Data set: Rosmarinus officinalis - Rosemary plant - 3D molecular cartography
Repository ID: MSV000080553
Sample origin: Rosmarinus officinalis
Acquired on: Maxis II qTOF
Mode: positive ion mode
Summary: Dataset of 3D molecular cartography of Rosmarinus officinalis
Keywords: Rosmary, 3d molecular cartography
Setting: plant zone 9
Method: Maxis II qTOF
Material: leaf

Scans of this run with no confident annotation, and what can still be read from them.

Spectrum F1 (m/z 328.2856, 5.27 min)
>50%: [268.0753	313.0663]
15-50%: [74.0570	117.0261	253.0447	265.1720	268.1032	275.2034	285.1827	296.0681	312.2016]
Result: Tentative composition C19H38NO3+. A better scan would help confirm this. Some main peaks are unassigned, so the spectrum may be mixed.

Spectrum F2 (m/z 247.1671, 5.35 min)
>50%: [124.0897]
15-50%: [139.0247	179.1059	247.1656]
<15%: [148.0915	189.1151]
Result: Tentative composition C12H19N6+. A better scan would help confirm this. Some main peaks are unassigned, so the spectrum may be mixed.

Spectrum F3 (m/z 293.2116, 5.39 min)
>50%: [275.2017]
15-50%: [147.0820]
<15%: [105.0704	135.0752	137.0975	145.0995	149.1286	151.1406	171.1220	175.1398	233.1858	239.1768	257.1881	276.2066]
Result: The ion is C18H29O3+.

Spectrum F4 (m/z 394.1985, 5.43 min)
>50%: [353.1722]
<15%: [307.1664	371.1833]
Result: Formula candidates: C17H33NO7P+ (71% of fragment height).

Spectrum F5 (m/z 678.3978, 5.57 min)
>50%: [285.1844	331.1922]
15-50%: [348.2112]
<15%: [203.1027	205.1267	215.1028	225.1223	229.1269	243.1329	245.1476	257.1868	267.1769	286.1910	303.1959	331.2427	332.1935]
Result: Tentatively Carnosol, CC(C)c1cc2c(c(O)c1O)C13CCCC(C)(C)C1CC2OC3=O or a related isomer (C20H26O4, [2M+NH4]+). Class: Prenol lipids. This ion alone may not settle the call.
Peak formulas, by exact mass: 285.1844 C19H25O2+; 303.1959 C19H27O3+; 331.1922 C23H25NO+•; 331.2427 C25H31+

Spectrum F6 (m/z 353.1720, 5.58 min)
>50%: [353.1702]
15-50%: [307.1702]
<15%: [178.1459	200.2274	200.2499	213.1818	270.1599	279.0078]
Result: Tentative composition C20H26NaO4+. A better scan would help confirm this.

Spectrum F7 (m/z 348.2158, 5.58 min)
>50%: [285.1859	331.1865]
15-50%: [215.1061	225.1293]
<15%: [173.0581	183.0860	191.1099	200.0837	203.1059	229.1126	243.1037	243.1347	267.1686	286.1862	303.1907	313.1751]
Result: Tentative composition C20H30NO4+. This ion alone may not settle the call.
Peak formulas, by exact mass: 203.1059 C13H15O2+; 215.1061 C14H15O2+; 285.1859 C19H25O2+ (CH5NO2 lost)

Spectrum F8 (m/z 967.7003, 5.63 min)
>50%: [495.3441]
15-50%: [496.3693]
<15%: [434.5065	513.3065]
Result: Tentative composition C60H96NaO8+.

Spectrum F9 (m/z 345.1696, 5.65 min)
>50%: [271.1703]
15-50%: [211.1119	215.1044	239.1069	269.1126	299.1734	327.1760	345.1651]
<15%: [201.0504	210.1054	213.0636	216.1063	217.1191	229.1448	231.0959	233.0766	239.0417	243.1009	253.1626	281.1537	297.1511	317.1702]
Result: The ion is C20H25O5+.

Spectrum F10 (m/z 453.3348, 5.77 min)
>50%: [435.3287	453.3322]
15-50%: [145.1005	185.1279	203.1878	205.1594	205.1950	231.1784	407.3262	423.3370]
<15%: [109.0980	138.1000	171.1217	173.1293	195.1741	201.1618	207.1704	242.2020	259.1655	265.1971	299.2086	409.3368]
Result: Tentative composition C30H45O3+.

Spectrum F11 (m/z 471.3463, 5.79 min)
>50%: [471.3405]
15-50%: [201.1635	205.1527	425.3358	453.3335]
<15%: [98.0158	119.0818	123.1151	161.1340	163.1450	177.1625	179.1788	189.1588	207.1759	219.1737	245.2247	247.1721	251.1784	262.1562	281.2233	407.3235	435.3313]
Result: Losses from the precursor: H2O to 453.3335.

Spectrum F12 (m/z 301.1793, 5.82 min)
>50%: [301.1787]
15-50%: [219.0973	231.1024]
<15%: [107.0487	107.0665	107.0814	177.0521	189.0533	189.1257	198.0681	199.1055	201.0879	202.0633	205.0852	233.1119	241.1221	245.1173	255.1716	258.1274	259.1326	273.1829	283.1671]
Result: The ion is C19H25O3+.
Peak formulas, by exact mass: 107.0487 C7H7O+; 189.0533 C11H9O3+; 198.0681 C13H10O2+•; 205.0852 C12H13O3+ (C7H12 lost); 231.1024 C14H15O3+ (C5H10 lost); 241.1221 C16H17O2+ (C3H8O lost); 245.1173 C15H17O3+ (C4H8 lost); 259.1326 C16H19O3+ (C3H6 lost); 273.1829 C18H25O2+ (CO lost); 283.1671 C19H23O2+ (H2O lost); 301.1787 C19H25O3+ precursor

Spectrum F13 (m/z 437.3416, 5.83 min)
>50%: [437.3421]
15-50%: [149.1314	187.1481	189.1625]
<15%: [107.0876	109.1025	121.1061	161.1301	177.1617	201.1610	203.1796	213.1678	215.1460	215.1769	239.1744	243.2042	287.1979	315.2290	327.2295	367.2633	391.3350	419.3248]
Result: The ion is C30H45O2+.

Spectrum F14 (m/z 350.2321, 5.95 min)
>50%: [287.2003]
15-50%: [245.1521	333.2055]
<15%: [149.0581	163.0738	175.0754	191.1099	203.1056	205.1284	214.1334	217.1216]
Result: Likely Carnosic acid, CC(C)c1cc2c(c(O)c1O)C1(C(=O)O)CCCC(C)(C)C1CC2 (C20H28O4, [M+NH4]+).
Peak formulas, by exact mass: 175.0754 C11H11O2+; 203.1056 C13H15O2+; 217.1216 C14H17O2+; 245.1521 C16H21O2+; 287.2003 C19H27O2+ (CH5NO2 lost); 333.2055 C20H29O4+ (NH3 lost)
Chance of each structure for C20H28O4 [M+NH4]+: Carnosic acid, CC(C)c1cc2c(c(O)c1O)C1(C(=O)O)CCCC(C)(C)C1CC2, p=0.71; CC(C)c1cc(O)c2c(c1O)CCC1C(C)(C)CCCC21C(=O)O, p=0.07; CC(C)c1cc2c(c(O)c1O)C1(OC=O)CCCC(C)(C)C1CC2, p=0.05; other, p=0.17

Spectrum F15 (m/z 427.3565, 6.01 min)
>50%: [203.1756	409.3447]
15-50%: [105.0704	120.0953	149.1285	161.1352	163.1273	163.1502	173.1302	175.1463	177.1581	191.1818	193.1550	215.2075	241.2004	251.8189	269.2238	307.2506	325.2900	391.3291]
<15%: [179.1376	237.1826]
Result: Losses from the precursor: H2O to 409.3447. Fragments with one fitting formula: 105.0704 C8H9+.

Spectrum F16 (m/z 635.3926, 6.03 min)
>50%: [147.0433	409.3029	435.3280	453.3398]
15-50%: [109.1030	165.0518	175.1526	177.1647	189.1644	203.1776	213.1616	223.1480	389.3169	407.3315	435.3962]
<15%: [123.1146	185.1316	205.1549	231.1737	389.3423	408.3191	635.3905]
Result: Tentative composition C39H55O7+. A better scan would help confirm this.

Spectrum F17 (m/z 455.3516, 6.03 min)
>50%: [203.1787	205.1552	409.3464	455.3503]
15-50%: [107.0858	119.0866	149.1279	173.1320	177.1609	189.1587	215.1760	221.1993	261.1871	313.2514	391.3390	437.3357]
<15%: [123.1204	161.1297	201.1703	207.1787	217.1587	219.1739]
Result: The ion is C30H47O3+.

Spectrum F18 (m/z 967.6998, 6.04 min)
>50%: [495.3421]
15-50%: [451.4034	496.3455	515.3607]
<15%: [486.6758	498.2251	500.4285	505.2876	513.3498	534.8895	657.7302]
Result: Tentative composition C60H96NaO8+. A better scan would help confirm this.
Peak formulas, by exact mass: 495.3421 C30H48NaO4+

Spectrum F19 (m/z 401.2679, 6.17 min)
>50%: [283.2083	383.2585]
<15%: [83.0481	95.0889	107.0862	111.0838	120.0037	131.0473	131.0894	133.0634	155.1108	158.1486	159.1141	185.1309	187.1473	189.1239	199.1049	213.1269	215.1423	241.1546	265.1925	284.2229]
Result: Tentative composition C25H37O4+. A better scan would help confirm this.

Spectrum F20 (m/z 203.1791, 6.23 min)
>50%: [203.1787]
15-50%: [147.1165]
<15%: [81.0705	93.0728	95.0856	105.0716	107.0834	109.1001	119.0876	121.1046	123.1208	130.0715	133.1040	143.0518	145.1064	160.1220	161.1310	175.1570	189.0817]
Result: The ion is C15H23+. A better scan would help confirm this.

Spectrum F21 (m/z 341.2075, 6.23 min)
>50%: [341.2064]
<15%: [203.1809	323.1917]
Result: Tentative composition C20H30NaO3+. This ion alone may not settle the call.

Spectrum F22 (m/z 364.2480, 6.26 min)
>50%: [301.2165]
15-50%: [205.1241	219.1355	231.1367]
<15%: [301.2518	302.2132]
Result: Tentative composition C21H34NO4+. This ion alone may not settle the call.
Peak formulas, by exact mass: 231.1367 C15H19O2+; 301.2165 C20H29O2+ (CH5NO2 lost)
